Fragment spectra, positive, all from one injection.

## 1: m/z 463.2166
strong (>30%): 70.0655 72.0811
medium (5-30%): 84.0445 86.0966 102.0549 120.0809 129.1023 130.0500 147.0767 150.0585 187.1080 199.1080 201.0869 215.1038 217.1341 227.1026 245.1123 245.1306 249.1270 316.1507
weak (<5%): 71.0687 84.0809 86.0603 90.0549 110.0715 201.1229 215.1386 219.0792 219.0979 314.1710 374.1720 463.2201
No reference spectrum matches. No formula scored well. By mass alone: 147.0767 C5H11N2O3+, 130.0500 C5H8NO3+, 129.1023 C6H13N2O+, 120.0809 C8H10N+, 102.0549 C4H8NO2+, 86.0966 C5H12N+, 84.0445 C4H6NO+, 72.0811 C4H10N+, 70.0655 C4H8N+. Often a marker: 120.0809 (phenylalanine immonium), 70.0655 (proline immonium); isomers are possible. RT 4.2 min.

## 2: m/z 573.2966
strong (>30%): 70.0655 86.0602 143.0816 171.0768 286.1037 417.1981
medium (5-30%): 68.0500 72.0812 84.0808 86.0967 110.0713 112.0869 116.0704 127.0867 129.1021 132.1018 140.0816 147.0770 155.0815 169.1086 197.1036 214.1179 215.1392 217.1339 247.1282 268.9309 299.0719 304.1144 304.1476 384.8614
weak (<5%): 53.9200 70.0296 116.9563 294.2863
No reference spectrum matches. No formula scored well. By mass alone: 171.0768 C7H11N2O3+, 169.1086 C7H13N4O+, 155.0815 C7H11N2O2+, 147.0770 C5H11N2O3+, 143.0816 C6H11N2O2+, 140.0816 C6H10N3O+, 132.1018 C6H14NO2+, 129.1021 C6H13N2O+, 127.0867 C6H11N2O+, 116.0704 C5H10NO2+, 112.0869 C5H10N3+, 110.0713 C5H8N3+, 86.0967 C5H12N+, 86.0602 C4H8NO+, 84.0808 C5H10N+, 72.0812 C4H10N+, 70.0655 C4H8N+, 68.0500 C4H6N+. Often a marker: 86.0967 (leucine or isoleucine immonium), 70.0655 (proline immonium); isomers are possible. RT 4.2 min.

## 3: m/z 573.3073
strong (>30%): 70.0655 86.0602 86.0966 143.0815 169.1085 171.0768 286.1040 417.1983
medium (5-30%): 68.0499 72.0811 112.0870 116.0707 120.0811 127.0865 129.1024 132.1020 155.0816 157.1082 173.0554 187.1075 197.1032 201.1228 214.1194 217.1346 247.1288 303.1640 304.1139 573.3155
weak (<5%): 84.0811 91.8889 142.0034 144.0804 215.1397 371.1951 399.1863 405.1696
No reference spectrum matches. Ranked ion formulas (unconfirmed): C25H45N6O7S+ (100% of fragment height). By mass alone: 173.0554 C6H9N2O4+, 171.0768 C7H11N2O3+, 169.1085 C7H13N4O+, 157.1082 C6H13N4O+, 155.0816 C7H11N2O2+, 143.0815 C6H11N2O2+, 132.1020 C6H14NO2+, 129.1024 C6H13N2O+, 127.0865 C6H11N2O+, 120.0811 C8H10N+, 116.0707 C5H10NO2+, 112.0870 C5H10N3+, 86.0966 C5H12N+, 86.0602 C4H8NO+, 72.0811 C4H10N+, 70.0655 C4H8N+, 68.0499 C4H6N+. Often a marker: 86.0966 (leucine or isoleucine immonium), 70.0655 (proline immonium); isomers are possible. RT 4.1 min.

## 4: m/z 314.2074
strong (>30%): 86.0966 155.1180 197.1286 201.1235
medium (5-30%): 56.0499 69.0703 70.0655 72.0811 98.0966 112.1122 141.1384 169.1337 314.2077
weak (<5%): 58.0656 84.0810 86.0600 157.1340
Likely formula C15H27N3O4 ([M+H]+, ion C15H28N3O4+). Class: Carboxylic acids and derivatives. RT 4.1 min.
Assigned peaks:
  m/z 314.2077 precursor
  m/z 201.1235 C9H17N2O3+
  m/z 197.1286 C10H17N2O2+
  m/z 169.1337 C9H17N2O+
  m/z 155.1180 C8H15N2O+
  m/z 141.1384 C8H17N2+
  m/z 112.1122 C7H14N+
  m/z 98.0966 C6H12N+
  m/z 86.0966 C5H12N+
  m/z 72.0811 C4H10N+
  m/z 70.0655 C4H8N+
  m/z 69.0703 C5H9+
  m/z 56.0499 C3H6N+

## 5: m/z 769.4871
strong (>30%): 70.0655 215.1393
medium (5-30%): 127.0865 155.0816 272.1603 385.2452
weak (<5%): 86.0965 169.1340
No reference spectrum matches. No formula scored well. By mass alone: 155.0816 C7H11N2O2+, 127.0865 C6H11N2O+, 70.0655 C4H8N+. Often a marker: 70.0655 (proline immonium); isomers are possible. RT 4.2 min.

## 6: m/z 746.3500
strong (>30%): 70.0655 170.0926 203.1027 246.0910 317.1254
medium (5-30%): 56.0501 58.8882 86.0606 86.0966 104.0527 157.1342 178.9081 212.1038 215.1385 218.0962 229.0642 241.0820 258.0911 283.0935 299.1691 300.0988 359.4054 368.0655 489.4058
Likely formula C30H51N9O11S ([M+H]+, ion C30H52N9O11S+). RT 4.2 min.
Assigned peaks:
  m/z 215.1385 C10H19N2O3+
  m/z 203.1027 C8H15N2O4+
  m/z 170.0926 C7H12N3O2+
  m/z 157.1342 C8H17N2O+
  m/z 104.0527 C4H10NS+
  m/z 86.0966 C5H12N+
  m/z 86.0606 C4H8NO+
  m/z 70.0655 C4H8N+
  m/z 56.0501 C3H6N+
Chance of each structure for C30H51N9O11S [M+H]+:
  0.13 CSCCC(NC(=O)C(N)CC(N)=O)C(=O)NC(C)C(=O)NC(CC(C)C)C(=O)NC(CC(N)=O)C(=O)N1CCCC1C(=O)NC(CO)C(=O)O (in silico)
  0.87 not listed

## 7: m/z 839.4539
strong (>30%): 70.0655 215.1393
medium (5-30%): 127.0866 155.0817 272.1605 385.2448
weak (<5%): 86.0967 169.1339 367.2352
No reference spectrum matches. No formula scored well. By mass alone: 155.0817 C7H11N2O2+, 127.0866 C6H11N2O+, 70.0655 C4H8N+. Often a marker: 70.0655 (proline immonium); isomers are possible. RT 4.2 min.

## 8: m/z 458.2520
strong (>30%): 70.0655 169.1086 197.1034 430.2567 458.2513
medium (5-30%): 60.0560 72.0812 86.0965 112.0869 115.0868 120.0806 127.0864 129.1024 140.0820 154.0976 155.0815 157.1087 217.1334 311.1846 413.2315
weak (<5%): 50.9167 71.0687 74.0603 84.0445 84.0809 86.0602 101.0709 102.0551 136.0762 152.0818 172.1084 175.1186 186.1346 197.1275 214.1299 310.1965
Tentative composition C22H32N7O4+. Class: Carboxylic acids and derivatives. RT 4.0 min.
Assigned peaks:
  m/z 458.2513 precursor
  m/z 430.2567 C21H32N7O3+ (CO lost)
  m/z 217.1334 C13H17N2O+
  m/z 197.1034 C8H13N4O2+
  m/z 169.1086 C7H13N4O+
  m/z 157.1087 C6H13N4O+
  m/z 155.0815 C7H11N2O2+
  m/z 154.0976 C7H12N3O+
  m/z 140.0820 C6H10N3O+
  m/z 136.0762 C8H10NO+
  m/z 129.1024 C6H13N2O+
  m/z 127.0864 C6H11N2O+
  m/z 120.0806 C8H10N+
  m/z 115.0868 C5H11N2O+
  m/z 112.0869 C5H10N3+
  m/z 86.0965 C5H12N+
  m/z 86.0602 C4H8NO+
  m/z 84.0809 C5H10N+
  m/z 84.0445 C4H6NO+
  m/z 72.0812 C4H10N+
  m/z 70.0655 C4H8N+
Chance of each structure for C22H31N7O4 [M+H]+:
  0.08 N=C(N)NCCCC1NC(=O)CNC(=O)C2CCCN2C(=O)C(Cc2ccccc2)NC1=O (in silico)
  0.04 N=C(N)NCCCC1NC(=O)C(Cc2ccccc2)NC(=O)C2CCCN2C(=O)CNC1=O (in silico)
  0.88 not listed

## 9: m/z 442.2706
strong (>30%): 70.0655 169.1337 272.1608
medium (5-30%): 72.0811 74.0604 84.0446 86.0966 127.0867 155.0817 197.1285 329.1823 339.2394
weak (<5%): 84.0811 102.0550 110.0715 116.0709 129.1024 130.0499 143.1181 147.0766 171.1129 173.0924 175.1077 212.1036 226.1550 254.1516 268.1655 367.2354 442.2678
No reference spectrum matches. Ranked ion formulas (unconfirmed): C25H36N3O4+ (90% of fragment height). The first would be C25H35N3O4 as [M+H]+. Assuming C25H36N3O4+: peaks explained: 272.1608 C12H22N3O4+, 268.1655 C13H22N3O3+, 197.1285 C10H17N2O2+, 175.1077 C7H15N2O3+, 169.1337 C9H17N2O+, 155.0817 C7H11N2O2+, 147.0766 C5H11N2O3+, 127.0867 C6H11N2O+, 86.0966 C5H12N+, 84.0446 C4H6NO+, 74.0604 C3H8NO+, 72.0811 C4H10N+, 70.0655 C4H8N+. RT 4.0 min.

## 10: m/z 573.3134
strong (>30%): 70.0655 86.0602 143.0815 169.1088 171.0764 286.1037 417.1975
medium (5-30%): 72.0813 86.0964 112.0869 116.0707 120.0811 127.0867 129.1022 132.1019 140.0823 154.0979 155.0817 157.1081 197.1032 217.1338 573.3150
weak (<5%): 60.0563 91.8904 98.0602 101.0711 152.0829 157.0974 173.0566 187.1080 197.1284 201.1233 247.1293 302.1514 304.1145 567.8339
[M+H]+ of C27H40N8O6; a weak lead is NC(N)=NCCCC(N)C(=O)NCC(=O)N1CCCC1C(=O)NC(Cc1ccccc1)C(=O)N1CCCC1C(=O)O or something close to it. RT 4.1 min.
Assigned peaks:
  m/z 573.3150 precursor
  m/z 286.1037 C11H16N3O6+
  m/z 217.1338 C13H17N2O+
  m/z 197.1284 C10H17N2O2+
  m/z 197.1032 C8H13N4O2+
  m/z 171.0764 C7H11N2O3+
  m/z 169.1088 C7H13N4O+
  m/z 157.1081 C6H13N4O+
  m/z 155.0817 C7H11N2O2+
  m/z 154.0979 C7H12N3O+
  m/z 143.0815 C6H11N2O2+
  m/z 140.0823 C6H10N3O+
  m/z 132.1019 C6H14NO2+
  m/z 129.1022 C6H13N2O+
  m/z 127.0867 C6H11N2O+
  m/z 120.0811 C8H10N+
  m/z 116.0707 C5H10NO2+
  m/z 112.0869 C5H10N3+
  m/z 98.0602 C5H8NO+
  m/z 86.0964 C5H12N+
  m/z 86.0602 C4H8NO+
  m/z 72.0813 C4H10N+
  m/z 70.0655 C4H8N+
Chance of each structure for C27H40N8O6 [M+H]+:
  0.42 NC(N)=NCCCC(N)C(=O)NCC(=O)N1CCCC1C(=O)NC(Cc1ccccc1)C(=O)N1CCCC1C(=O)O
  0.58 not listed

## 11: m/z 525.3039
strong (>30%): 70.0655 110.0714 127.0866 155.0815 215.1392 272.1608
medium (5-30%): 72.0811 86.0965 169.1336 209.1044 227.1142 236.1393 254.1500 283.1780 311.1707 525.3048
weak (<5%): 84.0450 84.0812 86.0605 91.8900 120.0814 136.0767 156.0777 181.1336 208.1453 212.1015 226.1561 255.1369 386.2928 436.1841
Tentative composition C24H41N6O7+. RT 4.2 min.
Assigned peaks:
  m/z 525.3048 precursor
  m/z 311.1707 C14H23N4O4+
  m/z 272.1608 C12H22N3O4+
  m/z 254.1500 C12H20N3O3+
  m/z 236.1393 C12H18N3O2+
  m/z 227.1142 C9H15N4O3+
  m/z 226.1561 C11H20N3O2+
  m/z 215.1392 C10H19N2O3+
  m/z 209.1044 C9H13N4O2+
  m/z 169.1336 C9H17N2O+
  m/z 155.0815 C7H11N2O2+
  m/z 136.0767 C8H10NO+
  m/z 127.0866 C6H11N2O+
  m/z 110.0714 C5H8N3+
  m/z 86.0965 C5H12N+
  m/z 84.0812 C5H10N+
  m/z 72.0811 C4H10N+
  m/z 70.0655 C4H8N+

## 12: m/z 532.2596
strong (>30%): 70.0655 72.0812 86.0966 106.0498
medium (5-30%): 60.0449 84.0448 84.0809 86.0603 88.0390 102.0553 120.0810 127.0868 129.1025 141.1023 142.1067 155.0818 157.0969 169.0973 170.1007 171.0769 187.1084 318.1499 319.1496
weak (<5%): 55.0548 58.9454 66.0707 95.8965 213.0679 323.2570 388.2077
Tentative composition C22H38N5O10+. A better scan would help confirm this. RT 4.1 min.
Assigned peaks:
  m/z 388.2077 C17H30N3O7+
  m/z 319.1496 C13H23N2O7+
  m/z 187.1084 C8H15N2O3+
  m/z 171.0769 C7H11N2O3+
  m/z 169.0973 C8H13N2O2+
  m/z 157.0969 C7H13N2O2+
  m/z 155.0818 C7H11N2O2+
  m/z 141.1023 C7H13N2O+
  m/z 129.1025 C6H13N2O+
  m/z 127.0868 C6H11N2O+
  m/z 120.0810 C8H10N+
  m/z 106.0498 C3H8NO3+
  m/z 102.0553 C4H8NO2+
  m/z 88.0390 C3H6NO2+
  m/z 86.0966 C5H12N+
  m/z 86.0603 C4H8NO+
  m/z 84.0809 C5H10N+
  m/z 84.0448 C4H6NO+
  m/z 72.0812 C4H10N+
  m/z 70.0655 C4H8N+
  m/z 60.0449 C2H6NO+
  m/z 55.0548 C4H7+

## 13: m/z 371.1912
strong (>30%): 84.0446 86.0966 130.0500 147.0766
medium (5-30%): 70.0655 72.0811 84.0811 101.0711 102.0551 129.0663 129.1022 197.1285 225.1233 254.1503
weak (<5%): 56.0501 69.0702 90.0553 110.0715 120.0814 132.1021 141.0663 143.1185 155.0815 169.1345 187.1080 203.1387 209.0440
Likely formula C16H26N4O6 ([M+H]+, ion C16H27N4O6+). RT 4.1 min.
Assigned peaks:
  m/z 254.1503 C12H20N3O3+
  m/z 225.1233 C11H17N2O3+
  m/z 197.1285 C10H17N2O2+
  m/z 147.0766 C5H11N2O3+
  m/z 130.0500 C5H8NO3+
  m/z 129.1022 C6H13N2O+
  m/z 129.0663 C5H9N2O2+
  m/z 110.0715 C5H8N3+
  m/z 102.0551 C4H8NO2+
  m/z 101.0711 C4H9N2O+
  m/z 86.0966 C5H12N+
  m/z 84.0811 C5H10N+
  m/z 84.0446 C4H6NO+
  m/z 72.0811 C4H10N+
  m/z 70.0655 C4H8N+
Chance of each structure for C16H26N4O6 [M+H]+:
  0.07 CC(C)CC(NC(=O)C1CCC(=O)N1)C(=O)NC(CCC(N)=O)C(=O)O (in silico)
  0.05 CCC(C)C(NC(=O)C1CCC(=O)N1)C(=O)NC(CCC(N)=O)C(=O)O (in silico)
  0.88 not listed

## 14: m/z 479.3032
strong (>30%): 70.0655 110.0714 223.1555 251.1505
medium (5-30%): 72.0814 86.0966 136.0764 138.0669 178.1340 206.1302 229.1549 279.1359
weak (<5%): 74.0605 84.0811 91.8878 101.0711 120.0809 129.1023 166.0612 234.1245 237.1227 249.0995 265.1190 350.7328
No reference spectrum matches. No formula scored well. By mass alone: 136.0764 C8H10NO+, 110.0714 C5H8N3+, 86.0966 C5H12N+, 72.0814 C4H10N+, 70.0655 C4H8N+. Often a marker: 110.0714 (histidine immonium), 86.0966 (leucine or isoleucine immonium), 70.0655 (proline immonium); isomers are possible. RT 4.1 min.

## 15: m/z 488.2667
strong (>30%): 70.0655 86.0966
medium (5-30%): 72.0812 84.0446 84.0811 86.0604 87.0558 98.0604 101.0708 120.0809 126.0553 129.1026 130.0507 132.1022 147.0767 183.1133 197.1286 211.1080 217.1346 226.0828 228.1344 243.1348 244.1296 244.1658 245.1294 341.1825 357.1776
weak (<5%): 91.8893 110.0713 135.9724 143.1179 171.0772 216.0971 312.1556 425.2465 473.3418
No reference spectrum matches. No formula scored well. By mass alone: 147.0767 C5H11N2O3+, 132.1022 C6H14NO2+, 129.1026 C6H13N2O+, 126.0553 C6H8NO2+, 120.0809 C8H10N+, 101.0708 C4H9N2O+, 98.0604 C5H8NO+, 87.0558 C3H7N2O+, 86.0966 C5H12N+, 86.0604 C4H8NO+, 84.0811 C5H10N+, 84.0446 C4H6NO+, 72.0812 C4H10N+, 70.0655 C4H8N+. Often a marker: 120.0809 (phenylalanine immonium), 86.0966 (leucine or isoleucine immonium), 84.0446 (glutamate or glutamine fragment); isomers are possible. RT 4.1 min.

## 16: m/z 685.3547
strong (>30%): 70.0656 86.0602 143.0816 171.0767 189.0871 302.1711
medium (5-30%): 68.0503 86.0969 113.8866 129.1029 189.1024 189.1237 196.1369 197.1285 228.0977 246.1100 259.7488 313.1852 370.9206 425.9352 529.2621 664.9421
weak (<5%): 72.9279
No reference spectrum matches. No formula scored well. By mass alone: 171.0767 C7H11N2O3+, 143.0816 C6H11N2O2+, 129.1029 C6H13N2O+, 86.0969 C5H12N+, 86.0602 C4H8NO+, 70.0656 C4H8N+. Often a marker: 86.0969 (leucine or isoleucine immonium), 70.0656 (proline immonium); isomers are possible. RT 4.1 min.

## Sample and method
Source given for the study: 818|Bacteroides thetaiotaomicron
Acquired on: Q Exactive
Study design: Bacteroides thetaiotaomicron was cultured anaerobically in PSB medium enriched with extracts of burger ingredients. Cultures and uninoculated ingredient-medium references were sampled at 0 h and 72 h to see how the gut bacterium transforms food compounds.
Time: 72 h
Treatment: Ketchup extract
Method: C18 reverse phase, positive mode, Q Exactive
Extract: C18 SPE, methanol-water (1:1)
Medium: PSB
Data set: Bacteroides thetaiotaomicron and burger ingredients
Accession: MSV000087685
